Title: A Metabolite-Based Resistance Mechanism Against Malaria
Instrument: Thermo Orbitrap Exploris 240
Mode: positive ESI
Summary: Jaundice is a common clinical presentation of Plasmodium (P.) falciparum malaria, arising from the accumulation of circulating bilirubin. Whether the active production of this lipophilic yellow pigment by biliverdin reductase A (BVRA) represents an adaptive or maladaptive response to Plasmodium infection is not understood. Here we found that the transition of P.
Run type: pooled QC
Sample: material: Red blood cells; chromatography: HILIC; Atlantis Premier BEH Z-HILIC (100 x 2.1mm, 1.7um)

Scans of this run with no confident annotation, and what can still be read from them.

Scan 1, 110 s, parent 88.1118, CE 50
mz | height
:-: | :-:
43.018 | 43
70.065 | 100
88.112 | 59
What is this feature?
Ion formula probably C5H14N+. This scan alone may not settle the call. The spectrum may be mixed.

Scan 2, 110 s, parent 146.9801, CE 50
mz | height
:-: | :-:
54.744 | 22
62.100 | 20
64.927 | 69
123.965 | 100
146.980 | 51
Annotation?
Likely inorganic or metal-containing ion. Confidence 0.80.

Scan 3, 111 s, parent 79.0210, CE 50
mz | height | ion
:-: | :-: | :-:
42.034 | 3 | 
46.995 | 1 | 
61.011 | 10 | C2H5S+ (loss of H2O)
62.018 | 3 | 
62.990 | 1 | CH3OS+ (loss of CH4)
63.998 | 20 | 
79.021 | 100 | C2H7OS+ precursor
Annotation?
Likely Dimethyl sulfoxide, C[S+](C)[O-] (C2H6OS, [M+H]+). Confidence 0.77.
Chance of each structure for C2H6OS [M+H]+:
Dimethyl sulfoxide, C[S+](C)[O-]: 77%
not listed: 23%

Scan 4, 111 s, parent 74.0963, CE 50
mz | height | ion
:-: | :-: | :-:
44.050 | 1 | C2H6N+ (loss of C2H6)
46.065 | 10 | C2H8N+ (loss of C2H4)
56.049 | 1 | 
57.070 | 2 | C4H9+ (loss of NH3)
74.096 | 100 | C4H12N+ precursor
Which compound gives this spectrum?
The ion is C4H12N+. Likely class: Organonitrogen compounds. Possibly formed in the source. Confidence 1.00.

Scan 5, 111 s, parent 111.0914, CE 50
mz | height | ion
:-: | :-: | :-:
42.126 | 2 | 
70.065 | 25 | C4H8N+ (loss of C2H3N)
111.091 | 100 | C6H11N2+ precursor
What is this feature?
The ion is C6H11N2+. This scan alone may not settle the call. Confidence 0.97.

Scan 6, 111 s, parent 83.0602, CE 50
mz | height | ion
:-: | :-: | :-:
42.034 | 100 | C2H4N+ (loss of C2H3N)
45.200 | 2 | 
45.851 | 2 | 
57.593 | 2 | 
83.060 | 21 | C4H7N2+ precursor
Identity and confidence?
The ion is C4H7N2+. This scan alone may not settle the call. Confidence 0.97.

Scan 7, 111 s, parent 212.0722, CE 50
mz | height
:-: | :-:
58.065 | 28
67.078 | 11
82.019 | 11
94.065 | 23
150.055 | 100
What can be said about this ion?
By mass alone: 94.065 C6H8N+, 58.065 C3H8N+.

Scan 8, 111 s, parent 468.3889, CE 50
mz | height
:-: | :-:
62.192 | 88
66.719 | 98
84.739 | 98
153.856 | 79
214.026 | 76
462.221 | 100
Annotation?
Ion formula probably C24H54NO7+. This scan alone may not settle the call. Much of the strong signal is not assigned to this ion.
